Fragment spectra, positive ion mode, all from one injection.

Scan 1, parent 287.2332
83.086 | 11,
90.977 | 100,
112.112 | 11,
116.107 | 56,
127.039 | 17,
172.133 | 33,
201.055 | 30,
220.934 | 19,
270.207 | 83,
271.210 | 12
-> Tentative composition C15H31N2O3+. Confidence 0.63. It comes off at 4.5 min.
Assigned peaks: 270.207: C15H28NO3+ loss of NH3; 172.133: C9H18NO2+; 127.039: C6H7O3+; 116.107: C6H14NO+; 112.112: C7H14N+; 83.086: C6H11+
Candidates for C15H27NO3 [M+NH4]+, with the chance of each: 0.30 N-[(Ethoxycarbonyl)methyl)-p-menthane-3-carboxamide, CCOC(=O)CNC(=O)C1CC(C)CCC1C(C)C; 0.70 other

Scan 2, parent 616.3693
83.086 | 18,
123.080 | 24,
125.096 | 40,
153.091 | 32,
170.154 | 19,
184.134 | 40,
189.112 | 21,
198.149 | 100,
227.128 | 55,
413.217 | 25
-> Tentative composition C31H54NO11+. Confidence 0.64. It comes off at 4.5 min.
Assigned peaks: 413.217: C21H33O8+; 227.128: C12H19O4+; 198.149: C11H20NO2+; 189.112: C9H17O4+; 184.134: C10H18NO2+; 170.154: C10H20NO+; 153.091: C9H13O2+; 125.096: C8H13O+; 123.080: C8H11O+; 83.086: C6H11+

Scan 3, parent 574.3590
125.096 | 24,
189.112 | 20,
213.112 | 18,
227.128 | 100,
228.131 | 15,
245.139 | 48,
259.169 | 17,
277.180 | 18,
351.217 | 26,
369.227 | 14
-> Tentative composition C29H52NO10+. Confidence 0.83. It comes off at 4.6 min.
Assigned peaks: 369.227: C20H33O6+; 351.217: C20H31O5+; 277.180: C17H25O3+; 259.169: C17H23O2+; 245.139: C12H21O5+; 227.128: C12H19O4+; 213.112: C11H17O4+; 189.112: C9H17O4+; 125.096: C8H13O+

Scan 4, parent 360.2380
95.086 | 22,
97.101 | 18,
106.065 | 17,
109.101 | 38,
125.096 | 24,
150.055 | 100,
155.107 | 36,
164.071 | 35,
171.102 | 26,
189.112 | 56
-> Tentative composition C18H34NO6+. Confidence 0.60. It comes off at 4.6 min.
Assigned peaks: 189.112: C9H17O4+; 171.102: C9H15O3+; 164.071: C9H10NO2+; 155.107: C9H15O2+; 150.055: C8H8NO2+; 125.096: C8H13O+; 109.101: C8H13+; 106.065: C7H8N+; 97.101: C7H13+; 95.086: C7H11+

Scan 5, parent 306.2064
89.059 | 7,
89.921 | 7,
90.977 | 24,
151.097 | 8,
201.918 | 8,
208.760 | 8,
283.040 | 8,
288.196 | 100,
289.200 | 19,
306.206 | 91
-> Likely formula C18H27NO3 ([M+H]+, ion C18H28NO3+). Confidence 0.80. It comes off at 5.1 min.
Assigned peaks: 306.206: C18H28NO3+ precursor; 288.196: C18H26NO2+ loss of H2O
Candidates for C18H27NO3 [M+H]+, with the chance of each: 0.05 COc1cc2c(cc1O)CCN1CC(CC(C)C)C(O)CC21; 0.04 CC(C)CC1CN2CCc3cc(CO)c(O)cc3C2CC1O; 0.04 CC(C)CC1CN2CCc3cc(O)c(CO)cc3C2CC1O; 0.87 other

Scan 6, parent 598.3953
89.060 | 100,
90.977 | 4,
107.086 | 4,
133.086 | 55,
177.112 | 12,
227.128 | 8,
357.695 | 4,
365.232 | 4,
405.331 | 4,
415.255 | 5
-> Tentative composition C32H56NO9+. This ion alone may not settle the call. Confidence 0.67. It comes off at 5.7 min.
Assigned peaks: 365.232: C21H33O5+; 227.128: C12H19O4+; 107.086: C8H11+

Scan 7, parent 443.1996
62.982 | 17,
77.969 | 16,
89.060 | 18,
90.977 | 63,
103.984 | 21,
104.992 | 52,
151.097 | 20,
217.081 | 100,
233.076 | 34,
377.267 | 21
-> Low-mass fragments fit 151.097 C6H15O4+, 89.060 C4H9O2+. Possible markers: 89.060 (polyethylene glycol unit). It comes off at 6.2 min.

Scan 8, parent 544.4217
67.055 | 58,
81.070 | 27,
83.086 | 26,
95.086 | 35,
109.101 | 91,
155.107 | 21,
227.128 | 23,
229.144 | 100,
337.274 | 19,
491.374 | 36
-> Tentative composition C30H58NO7+. It comes off at 6.2 min.
Assigned peaks: 491.374: C30H51O5+ loss of 2 H2O + NH3; 337.274: C21H37O3+; 229.144: C12H21O4+; 227.128: C12H19O4+; 155.107: C9H15O2+; 109.101: C8H13+; 95.086: C7H11+; 83.086: C6H11+; 81.070: C6H9+; 67.055: C5H7+

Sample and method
Organism or sample type: Homo sapiens
Instrument: Q Exactive
Sample: material: human milk
